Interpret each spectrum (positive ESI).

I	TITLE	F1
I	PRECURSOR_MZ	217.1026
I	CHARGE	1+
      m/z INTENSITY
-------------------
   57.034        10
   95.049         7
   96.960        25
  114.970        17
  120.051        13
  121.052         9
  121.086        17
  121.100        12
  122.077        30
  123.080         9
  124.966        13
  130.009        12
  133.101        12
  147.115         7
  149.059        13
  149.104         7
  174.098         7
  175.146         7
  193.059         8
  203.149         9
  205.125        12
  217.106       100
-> Mass differences fit HNCO to 174.098. Low-mass fragments fit 57.034 C3H5O+. tR 17.6 min.

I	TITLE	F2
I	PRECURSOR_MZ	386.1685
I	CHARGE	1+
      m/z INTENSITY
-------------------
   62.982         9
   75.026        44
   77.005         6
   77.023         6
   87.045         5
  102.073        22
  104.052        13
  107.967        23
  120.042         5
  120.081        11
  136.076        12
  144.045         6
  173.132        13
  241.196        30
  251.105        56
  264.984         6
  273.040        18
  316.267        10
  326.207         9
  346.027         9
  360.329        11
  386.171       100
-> Low-mass fragments fit 173.132 C13H17+, 120.081 C8H10N+, 77.023 C2H5O3+. tR 17.6 min.

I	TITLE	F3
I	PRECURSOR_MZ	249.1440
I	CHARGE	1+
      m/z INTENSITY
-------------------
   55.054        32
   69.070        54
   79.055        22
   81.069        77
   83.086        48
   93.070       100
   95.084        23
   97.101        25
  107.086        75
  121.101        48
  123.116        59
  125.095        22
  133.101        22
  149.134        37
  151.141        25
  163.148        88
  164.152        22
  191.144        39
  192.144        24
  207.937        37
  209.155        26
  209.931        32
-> Ion C13H22NaO3+, likely [M+Na]+ of C13H22O3; structure open. This ion alone may not settle the call. Confidence 0.71. tR 17.7 min.
Annotated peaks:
m/z 55.054 C4H7+ (C9H15NaO3 lost)
m/z 69.070 C5H9+ (C8H13NaO3 lost)
m/z 79.055 C6H7+ (C7H15NaO3 lost)
m/z 81.069 C6H9+ (C7H13NaO3 lost)
m/z 83.086 C6H11+ (C7H11NaO3 lost)
m/z 93.070 C7H9+ (C6H13NaO3 lost)
m/z 97.101 C7H13+ (C6H9NaO3 lost)
m/z 107.086 C8H11+ (C5H11NaO3 lost)
m/z 121.101 C9H13+ (C4H9NaO3 lost)
m/z 123.116 C9H15+ (C4H7NaO3 lost)
m/z 125.095 C8H13O+ (C5H9NaO2 lost)
m/z 133.101 C10H13+ (C3H9NaO3 lost)
m/z 163.148 C12H19+ (CH3NaO3 lost)
m/z 191.144 C13H19O+ (H3NaO2 lost)

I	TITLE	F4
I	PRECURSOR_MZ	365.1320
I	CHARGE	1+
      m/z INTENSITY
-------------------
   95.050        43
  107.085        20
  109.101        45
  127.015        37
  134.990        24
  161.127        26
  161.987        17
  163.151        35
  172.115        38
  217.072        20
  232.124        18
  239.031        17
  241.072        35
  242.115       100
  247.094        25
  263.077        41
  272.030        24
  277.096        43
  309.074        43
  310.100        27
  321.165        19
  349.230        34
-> Low-mass fragments fit 109.101 C8H13+, 107.085 C8H11+, 95.050 C6H7O+. Ranked ion formulas (unconfirmed): C18H25N2O2S2+ (60% of fragment height). tR 17.7 min.

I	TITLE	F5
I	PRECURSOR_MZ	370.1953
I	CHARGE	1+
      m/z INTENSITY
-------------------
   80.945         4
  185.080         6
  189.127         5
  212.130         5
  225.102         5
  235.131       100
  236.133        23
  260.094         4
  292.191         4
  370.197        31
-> Tentative composition C20H29NNaO4+. Confidence 0.71. tR 17.8 min.
Annotated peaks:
m/z 189.127 C13H17O+ (C7H12NNaO3 lost)
m/z 235.131 C12H20NaO3+ (C8H9NO lost)
m/z 292.191 C17H26NO3+ (C3H3NaO lost)
m/z 370.197 precursor

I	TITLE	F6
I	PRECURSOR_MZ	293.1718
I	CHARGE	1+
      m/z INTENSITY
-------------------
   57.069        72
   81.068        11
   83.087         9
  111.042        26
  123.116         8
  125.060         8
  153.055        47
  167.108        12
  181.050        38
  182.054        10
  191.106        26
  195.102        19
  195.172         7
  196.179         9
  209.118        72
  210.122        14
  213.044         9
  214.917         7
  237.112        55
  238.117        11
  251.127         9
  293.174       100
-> Mass differences fit C3H6 to 251.127, C4H8 to 237.112. Ranked ion formulas (unconfirmed): C17H25O4+ (49% of fragment height). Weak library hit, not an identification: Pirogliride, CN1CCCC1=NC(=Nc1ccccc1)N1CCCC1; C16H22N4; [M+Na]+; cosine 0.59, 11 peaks. tR 17.9 min.

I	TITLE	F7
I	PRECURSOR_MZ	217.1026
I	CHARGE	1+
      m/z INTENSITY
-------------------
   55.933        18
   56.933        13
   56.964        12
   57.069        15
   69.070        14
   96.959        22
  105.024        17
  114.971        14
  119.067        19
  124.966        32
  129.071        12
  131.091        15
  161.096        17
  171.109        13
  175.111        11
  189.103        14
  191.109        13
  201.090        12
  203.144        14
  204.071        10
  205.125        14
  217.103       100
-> Low-mass fragments fit 57.069 C4H9+. tR 18.0 min.

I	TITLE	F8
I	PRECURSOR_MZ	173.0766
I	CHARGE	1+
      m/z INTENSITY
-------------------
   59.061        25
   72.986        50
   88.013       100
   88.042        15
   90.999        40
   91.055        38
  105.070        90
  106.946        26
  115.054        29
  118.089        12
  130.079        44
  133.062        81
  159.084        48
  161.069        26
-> No annotation. tR 18.1 min.

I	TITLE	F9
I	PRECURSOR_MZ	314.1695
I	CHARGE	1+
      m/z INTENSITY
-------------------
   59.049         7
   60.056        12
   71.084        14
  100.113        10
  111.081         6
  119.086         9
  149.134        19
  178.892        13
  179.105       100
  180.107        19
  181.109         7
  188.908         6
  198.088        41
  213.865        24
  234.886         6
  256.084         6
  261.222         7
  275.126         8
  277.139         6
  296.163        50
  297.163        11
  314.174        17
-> Tentative composition C17H25NNaO3+. Confidence 0.58. tR 18.2 min.
Annotated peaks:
m/z 59.049 C3H7O+
m/z 100.113 C6H14N+
m/z 111.081 C7H11O+
m/z 119.086 C9H11+ (C8H14NNaO3 lost)
m/z 179.105 C9H16NaO2+ (C8H9NO lost)
m/z 198.088 C11H13NNaO+ (C6H12O2 lost)
m/z 296.163 C17H23NNaO2+ (H2O lost)
m/z 314.174 precursor

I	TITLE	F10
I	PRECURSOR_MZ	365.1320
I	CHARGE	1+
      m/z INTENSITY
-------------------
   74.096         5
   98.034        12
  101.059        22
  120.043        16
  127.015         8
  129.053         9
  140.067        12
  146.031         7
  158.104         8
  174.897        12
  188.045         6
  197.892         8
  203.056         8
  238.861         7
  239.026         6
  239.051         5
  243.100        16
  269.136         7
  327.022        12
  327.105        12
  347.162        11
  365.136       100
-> Low-mass fragments fit 98.034 C3H4N3O+, 74.096 C4H12N+. tR 18.2 min.

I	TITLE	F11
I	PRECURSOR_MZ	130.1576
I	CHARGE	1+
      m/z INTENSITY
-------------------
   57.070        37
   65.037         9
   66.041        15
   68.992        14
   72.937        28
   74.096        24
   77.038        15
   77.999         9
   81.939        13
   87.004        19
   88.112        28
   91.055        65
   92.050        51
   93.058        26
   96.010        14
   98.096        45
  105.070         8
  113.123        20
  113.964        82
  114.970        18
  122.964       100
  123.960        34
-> Composition C8H20N+; not identified further. Some main peaks are unassigned, so the spectrum may be mixed. tR 18.3 min.

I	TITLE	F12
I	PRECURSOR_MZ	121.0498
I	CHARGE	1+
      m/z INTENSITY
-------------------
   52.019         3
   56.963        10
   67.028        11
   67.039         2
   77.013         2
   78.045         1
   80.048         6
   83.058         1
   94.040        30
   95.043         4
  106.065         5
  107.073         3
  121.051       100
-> Ion C5H5N4+, likely [M+H]+ of C5H4N4; structure open. The call may need more than this one scan. Confidence 0.70. tR 18.4 min.
Candidates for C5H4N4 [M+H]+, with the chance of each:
Purine, c1ncc2nc[nH]c2n1 (51%)
other (49%)
Annotated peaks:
m/z 52.019 C3H2N+ (C2H3N3 lost)
m/z 67.028 C3H3N2+ (C2H2N2 lost)
m/z 77.013 C4HN2+ (CH4N2 lost)
m/z 94.040 C4H4N3+ (HCN lost)
m/z 121.051 precursor

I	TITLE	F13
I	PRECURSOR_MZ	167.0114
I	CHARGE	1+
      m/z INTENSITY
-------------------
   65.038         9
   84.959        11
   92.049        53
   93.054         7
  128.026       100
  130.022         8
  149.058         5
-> Low-mass fragments fit 92.049 C6H6N+. tR 18.4 min.

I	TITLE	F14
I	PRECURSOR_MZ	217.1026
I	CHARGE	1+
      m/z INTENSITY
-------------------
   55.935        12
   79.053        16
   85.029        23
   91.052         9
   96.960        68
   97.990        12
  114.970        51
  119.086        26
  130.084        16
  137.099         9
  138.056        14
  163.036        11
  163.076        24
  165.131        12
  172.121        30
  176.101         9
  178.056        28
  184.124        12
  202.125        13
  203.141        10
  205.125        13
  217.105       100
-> Low-mass fragments fit 85.029 C4H5O2+, 79.053 C6H7+. tR 18.5 min.

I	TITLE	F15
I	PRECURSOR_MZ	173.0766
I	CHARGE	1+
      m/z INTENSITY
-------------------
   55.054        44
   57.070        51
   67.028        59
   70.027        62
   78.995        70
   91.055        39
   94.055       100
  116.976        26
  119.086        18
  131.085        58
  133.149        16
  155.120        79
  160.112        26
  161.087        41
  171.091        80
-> Low-mass fragments fit 57.070 C4H9+. tR 18.5 min.

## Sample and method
Sample origin: Streptomyces sp.
Study design: An endophytic Streptomyces strain from Citrus was cultured in two media and analysed by LC-MS for molecular networking. Culture broth (Meio) and mycelium (Micelio) extracts, some with XAD resin, were compared.
Medium: GYM
Material: culture broth
Strain: CBMAI 2043
Data set: Endophytic Streptomyces sp. CBMAI 2043
